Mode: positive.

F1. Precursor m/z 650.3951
99.0440 (100) = C5H7O2+
103.0752 (52) = C5H11O2+
59.0496 (39) = C3H7O+
147.1015 (22) = C7H15O3+
89.0598 (19) = C4H9O2+
73.0287 (12) = C3H5O2+
133.0860 (7) = C6H13O3+
520.6631 (4)
117.0546 (4) = C5H9O3+
70.0657 (4)
55.0184 (4)
219.9830 (4)
What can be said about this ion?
Tentatively COCCOCCOCCOCCOCCOCCOCCOCCOCCOCCOCCOCCOCCC(=O)O (C28H56O15, [M+NH4]+). Estimated probability 0.60. tR 3.5 min.
Ranked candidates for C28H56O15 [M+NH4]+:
  0.60 COCCOCCOCCOCCOCCOCCOCCOCCOCCOCCOCCOCCOCCC(=O)O
  0.04 COCCOCCOCCOCCOCCOCCOCCOCCOCCOCCOCCOCCOCC(=O)OC
  0.36 not listed

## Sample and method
Sample origin: Homo sapiens
Acquired on: Q Exactive
Preparation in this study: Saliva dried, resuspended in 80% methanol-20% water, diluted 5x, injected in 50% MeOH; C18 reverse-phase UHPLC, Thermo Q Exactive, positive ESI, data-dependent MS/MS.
Material: saliva
Extract: 80% methanol
Time: 12:00 h
Project: SEED - Saliva Dataset
